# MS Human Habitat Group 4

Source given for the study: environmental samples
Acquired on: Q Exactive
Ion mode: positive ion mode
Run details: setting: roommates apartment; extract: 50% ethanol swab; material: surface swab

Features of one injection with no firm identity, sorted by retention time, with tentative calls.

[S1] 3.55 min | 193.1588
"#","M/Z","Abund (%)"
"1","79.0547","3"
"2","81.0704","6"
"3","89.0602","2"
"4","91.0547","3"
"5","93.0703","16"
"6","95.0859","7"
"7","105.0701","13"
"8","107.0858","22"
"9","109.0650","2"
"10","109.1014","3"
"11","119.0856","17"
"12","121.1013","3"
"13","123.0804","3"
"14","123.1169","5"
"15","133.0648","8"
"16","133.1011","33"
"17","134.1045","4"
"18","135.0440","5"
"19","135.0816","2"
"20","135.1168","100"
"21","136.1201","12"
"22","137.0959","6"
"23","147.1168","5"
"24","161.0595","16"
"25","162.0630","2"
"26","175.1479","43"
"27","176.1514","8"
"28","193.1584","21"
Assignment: Likely formula C13H20O ([M+H]+, ion C13H21O+).
Candidates for C13H20O [M+H]+, with the chance of each: Ionone, CC(=O)C=CC1C(C)=CCCC1(C)C 0.04 | 1-(3-methyl-6-prop-1-en-2-ylcyclohex-2-en-1-yl)propan-2-one, C=C(C)C1CCC(C)=CC1CC(C)=O 0.04 | pseudoionone, CC(=O)C=CC=C(C)CCC=C(C)C 0.04 | none of these 0.88
Peaks: 81.0704 C6H9+ | 93.0703 C7H9+ | 95.0859 C7H11+ (C6H10O lost) | 105.0701 C8H9+ (C5H12O lost) | 107.0858 C8H11+ (C5H10O lost) | 119.0856 C9H11+ (C4H10O lost) | 123.1169 C9H15+ (C4H6O lost) | 133.1011 C10H13+ (C3H8O lost) | 135.1168 C10H15+ (C3H6O lost) | 137.0959 C9H13O+ (C4H8 lost) | 147.1168 C11H15+ (C2H6O lost) | 175.1479 C13H19+ (H2O lost) | 193.1584 C13H21O+ precursor

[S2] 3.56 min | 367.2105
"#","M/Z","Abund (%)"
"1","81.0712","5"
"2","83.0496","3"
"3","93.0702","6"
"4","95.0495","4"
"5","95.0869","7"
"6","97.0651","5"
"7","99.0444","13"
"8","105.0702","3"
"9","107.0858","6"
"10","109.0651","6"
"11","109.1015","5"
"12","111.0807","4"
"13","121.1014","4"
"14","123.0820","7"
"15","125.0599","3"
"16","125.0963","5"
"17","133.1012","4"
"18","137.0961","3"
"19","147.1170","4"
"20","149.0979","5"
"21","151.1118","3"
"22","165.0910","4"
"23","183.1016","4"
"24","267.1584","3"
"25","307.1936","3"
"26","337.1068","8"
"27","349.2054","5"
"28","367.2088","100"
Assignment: By mass alone: 151.1118 C10H15O+, 147.1170 C11H15+, 137.0961 C9H13O+, 133.1012 C10H13+, 125.0599 C7H9O2+, 121.1014 C9H13+, 111.0807 C7H11O+, 109.1015 C8H13+, 109.0651 C7H9O+, 107.0858 C8H11+, 105.0702 C8H9+, 99.0444 C5H7O2+, 97.0651 C6H9O+, 95.0495 C6H7O+, 93.0702 C7H9+, 83.0496 C5H7O+.

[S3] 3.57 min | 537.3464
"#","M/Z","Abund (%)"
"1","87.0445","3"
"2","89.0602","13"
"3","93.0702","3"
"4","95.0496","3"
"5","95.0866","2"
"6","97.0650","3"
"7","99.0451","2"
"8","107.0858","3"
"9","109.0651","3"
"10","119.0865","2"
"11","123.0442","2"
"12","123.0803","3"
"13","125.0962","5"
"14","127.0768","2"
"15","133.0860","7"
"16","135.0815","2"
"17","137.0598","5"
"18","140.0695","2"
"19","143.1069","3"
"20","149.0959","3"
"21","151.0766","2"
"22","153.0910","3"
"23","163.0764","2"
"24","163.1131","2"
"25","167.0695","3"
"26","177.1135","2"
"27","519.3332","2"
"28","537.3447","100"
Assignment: By mass alone: 143.1069 C8H15O2+, 133.0860 C6H13O3+, 123.0442 C7H7O2+, 109.0651 C7H9O+, 107.0858 C8H11+, 97.0650 C6H9O+, 95.0496 C6H7O+, 93.0702 C7H9+, 89.0602 C4H9O2+, 87.0445 C4H7O2+. Commonly read as 133.0860 (polyethylene glycol unit), 89.0602 (polyethylene glycol unit), though other structures fit.

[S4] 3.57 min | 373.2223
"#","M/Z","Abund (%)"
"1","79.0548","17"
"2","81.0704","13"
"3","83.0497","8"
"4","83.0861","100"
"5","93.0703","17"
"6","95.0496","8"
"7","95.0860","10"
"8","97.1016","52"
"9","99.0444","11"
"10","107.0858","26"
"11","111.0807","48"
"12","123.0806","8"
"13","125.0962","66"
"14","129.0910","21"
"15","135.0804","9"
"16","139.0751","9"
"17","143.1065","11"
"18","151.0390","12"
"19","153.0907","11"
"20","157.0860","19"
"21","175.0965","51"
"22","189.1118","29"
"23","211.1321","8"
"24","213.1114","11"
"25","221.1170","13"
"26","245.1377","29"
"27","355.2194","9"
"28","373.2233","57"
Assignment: Best ion formula, uncertain: C19H33O7+. A better scan would help confirm this.
Peaks: 79.0548 C6H7+ | 81.0704 C6H9+ | 83.0497 C5H7O+ | 83.0861 C6H11+ | 93.0703 C7H9+ | 95.0496 C6H7O+ | 95.0860 C7H11+ | 97.1016 C7H13+ | 99.0444 C5H7O2+ | 107.0858 C8H11+ | 111.0807 C7H11O+ | 129.0910 C7H13O2+ | 135.0804 C9H11O+ | 139.0751 C8H11O2+ | 143.1065 C8H15O2+ | 151.0390 C8H7O3+ | 153.0907 C9H13O2+ | 157.0860 C8H13O3+ | 175.0965 C8H15O4+ | 189.1118 C9H17O4+ | 211.1321 C12H19O3+ | 213.1114 C11H17O4+ | 245.1377 C12H21O5+ | 373.2233 C19H33O7+ precursor

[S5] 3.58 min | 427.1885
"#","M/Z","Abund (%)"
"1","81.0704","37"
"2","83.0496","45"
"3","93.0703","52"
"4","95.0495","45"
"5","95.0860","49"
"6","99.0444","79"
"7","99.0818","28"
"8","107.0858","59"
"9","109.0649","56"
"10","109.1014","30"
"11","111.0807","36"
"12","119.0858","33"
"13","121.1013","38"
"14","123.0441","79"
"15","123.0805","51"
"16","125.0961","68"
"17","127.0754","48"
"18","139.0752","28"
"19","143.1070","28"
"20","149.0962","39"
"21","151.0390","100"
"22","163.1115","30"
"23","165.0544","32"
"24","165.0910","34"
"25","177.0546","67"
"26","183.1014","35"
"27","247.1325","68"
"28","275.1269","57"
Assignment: Formula candidates: C28H27O4+ 0.25; C21H32O7P+ 0.19. By mass alone: 149.0962 C10H13O+, 143.1070 C8H15O2+, 127.0754 C7H11O2+, 123.0441 C7H7O2+, 121.1013 C9H13+, 119.0858 C9H11+, 111.0807 C7H11O+, 109.1014 C8H13+, 109.0649 C7H9O+, 107.0858 C8H11+, 99.0444 C5H7O2+, 95.0860 C7H11+, 95.0495 C6H7O+, 93.0703 C7H9+, 83.0496 C5H7O+, 81.0704 C6H9+.

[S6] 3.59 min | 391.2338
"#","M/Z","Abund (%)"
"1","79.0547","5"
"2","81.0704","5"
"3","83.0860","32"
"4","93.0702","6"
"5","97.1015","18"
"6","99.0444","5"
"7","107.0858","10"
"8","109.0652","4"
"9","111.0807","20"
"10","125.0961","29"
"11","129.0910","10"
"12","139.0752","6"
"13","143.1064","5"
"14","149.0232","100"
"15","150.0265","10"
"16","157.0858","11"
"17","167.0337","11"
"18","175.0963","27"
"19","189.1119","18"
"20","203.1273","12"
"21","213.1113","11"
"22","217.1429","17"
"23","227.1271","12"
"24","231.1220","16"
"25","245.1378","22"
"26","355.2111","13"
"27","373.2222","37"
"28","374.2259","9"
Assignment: Best ion formula, uncertain: C19H35O8+.
Peaks: 79.0547 C6H7+ | 81.0704 C6H9+ | 83.0860 C6H11+ | 93.0702 C7H9+ | 97.1015 C7H13+ | 99.0444 C5H7O2+ | 107.0858 C8H11+ | 109.0652 C7H9O+ | 111.0807 C7H11O+ | 129.0910 C7H13O2+ | 139.0752 C8H11O2+ | 143.1064 C8H15O2+ | 149.0232 C8H5O3+ | 157.0858 C8H13O3+ | 167.0337 C8H7O4+ | 175.0963 C8H15O4+ | 189.1119 C9H17O4+ | 203.1273 C10H19O4+ | 213.1113 C11H17O4+ | 217.1429 C11H21O4+ | 227.1271 C12H19O4+ | 231.1220 C11H19O5+ | 245.1378 C12H21O5+ | 355.2111 C19H31O6+ (2 H2O lost) | 373.2222 C19H33O7+ (H2O lost)

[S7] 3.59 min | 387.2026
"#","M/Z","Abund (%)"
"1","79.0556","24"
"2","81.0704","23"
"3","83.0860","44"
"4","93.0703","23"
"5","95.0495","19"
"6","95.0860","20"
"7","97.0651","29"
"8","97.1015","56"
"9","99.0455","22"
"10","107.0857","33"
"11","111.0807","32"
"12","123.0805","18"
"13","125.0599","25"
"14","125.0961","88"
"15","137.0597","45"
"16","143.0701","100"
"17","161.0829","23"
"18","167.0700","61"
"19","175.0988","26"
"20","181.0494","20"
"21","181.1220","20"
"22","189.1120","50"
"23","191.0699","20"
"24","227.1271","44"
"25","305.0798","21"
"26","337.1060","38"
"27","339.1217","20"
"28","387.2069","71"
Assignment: Formula candidates: C20H27N4O4+ 0.26. By mass alone: 143.0701 C7H11O3+, 125.0599 C7H9O2+, 111.0807 C7H11O+, 107.0857 C8H11+, 97.1015 C7H13+, 97.0651 C6H9O+, 95.0860 C7H11+, 95.0495 C6H7O+, 93.0703 C7H9+, 83.0860 C6H11+, 81.0704 C6H9+.

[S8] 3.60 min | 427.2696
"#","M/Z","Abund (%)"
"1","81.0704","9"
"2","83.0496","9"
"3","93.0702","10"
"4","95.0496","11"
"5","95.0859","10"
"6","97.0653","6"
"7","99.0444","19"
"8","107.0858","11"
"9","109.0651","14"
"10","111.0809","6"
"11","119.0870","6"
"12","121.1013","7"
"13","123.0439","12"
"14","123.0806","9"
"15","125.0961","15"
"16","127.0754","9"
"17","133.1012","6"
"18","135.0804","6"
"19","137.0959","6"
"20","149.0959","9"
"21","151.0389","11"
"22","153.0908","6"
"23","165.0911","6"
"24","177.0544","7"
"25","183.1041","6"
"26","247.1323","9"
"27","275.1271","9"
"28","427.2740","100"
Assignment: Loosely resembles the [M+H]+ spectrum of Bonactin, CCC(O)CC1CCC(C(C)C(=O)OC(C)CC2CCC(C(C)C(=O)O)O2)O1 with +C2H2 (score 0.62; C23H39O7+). Formula candidates: C24H35N4O3+ 0.31; C23H39O7+ 0.21. By mass alone: 137.0959 C9H13O+, 135.0804 C9H11O+, 133.1012 C10H13+, 127.0754 C7H11O2+, 123.0439 C7H7O2+, 121.1013 C9H13+, 111.0809 C7H11O+, 109.0651 C7H9O+, 107.0858 C8H11+, 99.0444 C5H7O2+, 97.0653 C6H9O+, 95.0859 C7H11+, 95.0496 C6H7O+, 93.0702 C7H9+, 83.0496 C5H7O+, 81.0704 C6H9+.

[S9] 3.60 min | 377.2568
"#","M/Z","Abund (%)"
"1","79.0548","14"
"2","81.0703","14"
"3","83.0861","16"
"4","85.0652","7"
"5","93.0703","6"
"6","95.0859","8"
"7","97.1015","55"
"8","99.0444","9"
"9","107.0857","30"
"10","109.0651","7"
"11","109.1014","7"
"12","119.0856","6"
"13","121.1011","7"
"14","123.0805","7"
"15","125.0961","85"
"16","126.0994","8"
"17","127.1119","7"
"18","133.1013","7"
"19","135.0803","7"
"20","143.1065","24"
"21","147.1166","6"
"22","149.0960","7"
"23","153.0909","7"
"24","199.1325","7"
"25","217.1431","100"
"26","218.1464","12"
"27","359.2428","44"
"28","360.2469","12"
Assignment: By mass alone: 149.0960 C10H13O+, 147.1166 C11H15+, 143.1065 C8H15O2+, 135.0803 C9H11O+, 133.1013 C10H13+, 127.1119 C8H15O+, 121.1011 C9H13+, 119.0856 C9H11+, 109.1014 C8H13+, 109.0651 C7H9O+, 107.0857 C8H11+, 99.0444 C5H7O2+, 97.1015 C7H13+, 95.0859 C7H11+, 93.0703 C7H9+, 85.0652 C5H9O+, 83.0861 C6H11+, 81.0703 C6H9+, 79.0548 C6H7+.

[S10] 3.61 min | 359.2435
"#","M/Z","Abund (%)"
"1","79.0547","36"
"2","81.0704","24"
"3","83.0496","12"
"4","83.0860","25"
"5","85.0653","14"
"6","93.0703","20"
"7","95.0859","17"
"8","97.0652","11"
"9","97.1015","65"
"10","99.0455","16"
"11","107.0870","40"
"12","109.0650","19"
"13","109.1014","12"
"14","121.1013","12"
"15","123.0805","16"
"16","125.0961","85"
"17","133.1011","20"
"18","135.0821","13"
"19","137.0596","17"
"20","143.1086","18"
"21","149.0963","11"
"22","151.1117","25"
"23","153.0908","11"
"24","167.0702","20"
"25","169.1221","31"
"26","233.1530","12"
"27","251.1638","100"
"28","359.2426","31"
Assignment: Formula candidates: C20H31N4O2+ 0.13. By mass alone: 151.1117 C10H15O+, 149.0963 C10H13O+, 133.1011 C10H13+, 121.1013 C9H13+, 109.1014 C8H13+, 109.0650 C7H9O+, 97.1015 C7H13+, 97.0652 C6H9O+, 95.0859 C7H11+, 93.0703 C7H9+, 85.0653 C5H9O+, 83.0860 C6H11+, 83.0496 C5H7O+, 81.0704 C6H9+, 79.0547 C6H7+.

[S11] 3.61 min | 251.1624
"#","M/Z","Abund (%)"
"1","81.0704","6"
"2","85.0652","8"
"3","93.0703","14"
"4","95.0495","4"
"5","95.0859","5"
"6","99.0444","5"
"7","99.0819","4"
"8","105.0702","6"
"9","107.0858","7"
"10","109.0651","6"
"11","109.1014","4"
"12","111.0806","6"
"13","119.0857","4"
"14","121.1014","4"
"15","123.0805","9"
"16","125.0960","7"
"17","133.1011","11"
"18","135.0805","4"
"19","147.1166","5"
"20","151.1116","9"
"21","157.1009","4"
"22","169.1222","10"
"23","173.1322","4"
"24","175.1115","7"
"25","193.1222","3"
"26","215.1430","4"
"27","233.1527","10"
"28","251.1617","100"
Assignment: Precursor loses H2O to 233.1527. By mass alone: 173.1322 C13H17+, 147.1166 C11H15+, 135.0805 C9H11O+, 133.1011 C10H13+, 119.0857 C9H11+, 111.0806 C7H11O+, 109.1014 C8H13+, 99.0444 C5H7O2+, 95.0859 C7H11+, 85.0652 C5H9O+, 81.0704 C6H9+.

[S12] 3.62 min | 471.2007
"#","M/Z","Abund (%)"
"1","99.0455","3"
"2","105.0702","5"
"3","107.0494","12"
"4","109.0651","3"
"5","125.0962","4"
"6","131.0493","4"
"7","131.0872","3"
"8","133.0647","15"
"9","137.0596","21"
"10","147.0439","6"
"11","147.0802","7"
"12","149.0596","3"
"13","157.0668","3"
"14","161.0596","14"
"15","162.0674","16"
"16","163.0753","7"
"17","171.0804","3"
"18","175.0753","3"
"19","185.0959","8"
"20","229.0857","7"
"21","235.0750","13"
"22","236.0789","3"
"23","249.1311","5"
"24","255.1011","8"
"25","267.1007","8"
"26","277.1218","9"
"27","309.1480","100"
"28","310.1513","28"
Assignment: Best ion formula, uncertain: C26H31O8+.
Peaks: 105.0702 C8H9+ | 107.0494 C7H7O+ | 133.0647 C9H9O+ | 137.0596 C8H9O2+ | 147.0439 C9H7O2+ | 147.0802 C10H11O+ | 161.0596 C10H9O2+ | 162.0674 C10H10O2+• | 163.0753 C10H11O2+ | 185.0959 C13H13O+ | 229.0857 C14H13O3+ | 235.0750 C16H11O2+ | 255.1011 C16H15O3+ | 267.1007 C17H15O3+ | 277.1218 C19H17O2+ | 309.1480 C20H21O3+

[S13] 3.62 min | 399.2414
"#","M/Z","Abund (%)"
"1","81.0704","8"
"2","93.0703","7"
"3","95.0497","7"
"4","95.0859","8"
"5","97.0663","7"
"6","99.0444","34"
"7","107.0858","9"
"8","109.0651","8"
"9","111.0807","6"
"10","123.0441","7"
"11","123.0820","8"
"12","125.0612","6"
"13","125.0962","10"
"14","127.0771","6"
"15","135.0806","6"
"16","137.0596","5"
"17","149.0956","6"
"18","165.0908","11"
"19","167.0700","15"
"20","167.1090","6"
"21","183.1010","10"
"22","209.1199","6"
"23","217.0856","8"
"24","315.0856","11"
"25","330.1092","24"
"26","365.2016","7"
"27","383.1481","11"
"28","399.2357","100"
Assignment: By mass alone: 135.0806 C9H11O+, 123.0441 C7H7O2+, 111.0807 C7H11O+, 109.0651 C7H9O+, 107.0858 C8H11+, 99.0444 C5H7O2+, 95.0859 C7H11+, 95.0497 C6H7O+, 93.0703 C7H9+, 81.0704 C6H9+.

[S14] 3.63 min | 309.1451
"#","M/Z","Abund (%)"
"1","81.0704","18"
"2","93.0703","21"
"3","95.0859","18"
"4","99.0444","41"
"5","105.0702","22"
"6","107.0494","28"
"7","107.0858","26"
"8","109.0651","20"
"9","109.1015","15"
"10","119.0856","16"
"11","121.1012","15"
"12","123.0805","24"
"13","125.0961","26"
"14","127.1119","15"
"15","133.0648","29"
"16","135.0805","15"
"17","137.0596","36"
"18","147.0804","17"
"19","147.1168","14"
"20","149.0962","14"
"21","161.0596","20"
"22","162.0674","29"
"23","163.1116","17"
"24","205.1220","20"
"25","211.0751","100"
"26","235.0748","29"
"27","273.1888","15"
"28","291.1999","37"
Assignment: By mass alone: 163.1116 C11H15O+, 149.0962 C10H13O+, 147.1168 C11H15+, 135.0805 C9H11O+, 127.1119 C8H15O+, 121.1012 C9H13+, 119.0856 C9H11+, 109.1015 C8H13+, 109.0651 C7H9O+, 107.0858 C8H11+, 107.0494 C7H7O+, 105.0702 C8H9+, 99.0444 C5H7O2+, 95.0859 C7H11+, 93.0703 C7H9+, 81.0704 C6H9+.

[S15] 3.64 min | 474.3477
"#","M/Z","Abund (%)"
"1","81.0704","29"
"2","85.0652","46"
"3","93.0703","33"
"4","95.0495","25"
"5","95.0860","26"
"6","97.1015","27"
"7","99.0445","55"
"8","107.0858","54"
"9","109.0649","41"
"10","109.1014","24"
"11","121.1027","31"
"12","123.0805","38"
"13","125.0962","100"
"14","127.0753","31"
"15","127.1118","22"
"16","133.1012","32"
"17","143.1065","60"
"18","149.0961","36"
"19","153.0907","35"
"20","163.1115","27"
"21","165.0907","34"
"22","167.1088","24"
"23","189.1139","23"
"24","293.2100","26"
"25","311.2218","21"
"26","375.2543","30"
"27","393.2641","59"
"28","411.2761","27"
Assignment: By mass alone: 149.0961 C10H13O+, 143.1065 C8H15O2+, 133.1012 C10H13+, 127.1118 C8H15O+, 127.0753 C7H11O2+, 109.1014 C8H13+, 109.0649 C7H9O+, 107.0858 C8H11+, 99.0445 C5H7O2+, 97.1015 C7H13+, 95.0860 C7H11+, 95.0495 C6H7O+, 93.0703 C7H9+, 85.0652 C5H9O+, 81.0704 C6H9+.

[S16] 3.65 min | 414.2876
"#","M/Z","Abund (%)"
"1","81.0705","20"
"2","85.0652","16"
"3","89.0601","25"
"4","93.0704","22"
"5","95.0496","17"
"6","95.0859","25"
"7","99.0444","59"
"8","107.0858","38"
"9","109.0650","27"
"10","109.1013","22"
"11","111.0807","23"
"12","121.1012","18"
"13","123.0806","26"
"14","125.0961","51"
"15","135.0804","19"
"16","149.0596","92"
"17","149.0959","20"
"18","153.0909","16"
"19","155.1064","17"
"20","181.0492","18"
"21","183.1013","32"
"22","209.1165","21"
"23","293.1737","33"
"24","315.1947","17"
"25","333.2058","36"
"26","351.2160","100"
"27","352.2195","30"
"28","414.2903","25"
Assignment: By mass alone: 135.0804 C9H11O+, 121.1012 C9H13+, 111.0807 C7H11O+, 109.1013 C8H13+, 109.0650 C7H9O+, 107.0858 C8H11+, 99.0444 C5H7O2+, 95.0859 C7H11+, 95.0496 C6H7O+, 93.0704 C7H9+, 89.0601 C4H9O2+, 85.0652 C5H9O+, 81.0705 C6H9+. Commonly read as 89.0601 (polyethylene glycol unit), though other structures fit.

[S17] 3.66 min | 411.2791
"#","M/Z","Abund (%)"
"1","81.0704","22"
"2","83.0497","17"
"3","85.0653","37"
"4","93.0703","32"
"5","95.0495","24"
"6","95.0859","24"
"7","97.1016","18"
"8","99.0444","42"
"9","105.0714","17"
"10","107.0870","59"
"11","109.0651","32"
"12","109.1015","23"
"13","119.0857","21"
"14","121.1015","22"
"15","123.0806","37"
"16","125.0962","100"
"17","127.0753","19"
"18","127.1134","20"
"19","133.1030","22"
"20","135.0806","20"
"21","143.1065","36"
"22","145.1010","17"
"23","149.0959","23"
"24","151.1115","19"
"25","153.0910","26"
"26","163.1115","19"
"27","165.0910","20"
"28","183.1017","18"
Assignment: By mass alone: 145.1010 C11H13+, 143.1065 C8H15O2+, 135.0806 C9H11O+, 127.0753 C7H11O2+, 121.1015 C9H13+, 119.0857 C9H11+, 109.1015 C8H13+, 109.0651 C7H9O+, 99.0444 C5H7O2+, 97.1016 C7H13+, 95.0859 C7H11+, 95.0495 C6H7O+, 93.0703 C7H9+, 85.0653 C5H9O+, 83.0497 C5H7O+, 81.0704 C6H9+.

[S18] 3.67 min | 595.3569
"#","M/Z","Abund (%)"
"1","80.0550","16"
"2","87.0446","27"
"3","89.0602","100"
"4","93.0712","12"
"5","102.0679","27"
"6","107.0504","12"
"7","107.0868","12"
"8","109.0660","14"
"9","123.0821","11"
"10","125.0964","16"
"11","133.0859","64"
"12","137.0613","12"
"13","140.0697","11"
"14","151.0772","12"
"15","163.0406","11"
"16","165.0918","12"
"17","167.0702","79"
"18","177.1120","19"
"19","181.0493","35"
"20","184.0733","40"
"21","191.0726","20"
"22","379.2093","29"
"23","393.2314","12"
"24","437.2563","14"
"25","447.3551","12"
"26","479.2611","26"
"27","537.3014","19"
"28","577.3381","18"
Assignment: By mass alone: 165.0918 C10H13O2+, 133.0859 C6H13O3+, 89.0602 C4H9O2+, 87.0446 C4H7O2+. Commonly read as 133.0859 (polyethylene glycol unit), 89.0602 (polyethylene glycol unit), though other structures fit.

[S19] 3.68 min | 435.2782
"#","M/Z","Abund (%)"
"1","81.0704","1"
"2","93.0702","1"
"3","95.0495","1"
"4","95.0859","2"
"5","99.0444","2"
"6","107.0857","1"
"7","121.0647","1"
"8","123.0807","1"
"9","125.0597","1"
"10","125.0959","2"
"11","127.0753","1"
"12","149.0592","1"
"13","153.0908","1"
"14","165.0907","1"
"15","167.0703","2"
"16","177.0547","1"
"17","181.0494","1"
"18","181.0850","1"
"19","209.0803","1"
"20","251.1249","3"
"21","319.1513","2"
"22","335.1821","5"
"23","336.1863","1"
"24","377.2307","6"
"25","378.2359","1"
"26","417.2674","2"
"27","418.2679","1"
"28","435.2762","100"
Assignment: Precursor loses H2O to 417.2674. By mass alone: 127.0753 C7H11O2+, 125.0597 C7H9O2+, 121.0647 C8H9O+, 107.0857 C8H11+, 99.0444 C5H7O2+, 95.0859 C7H11+, 95.0495 C6H7O+, 93.0702 C7H9+, 81.0704 C6H9+.
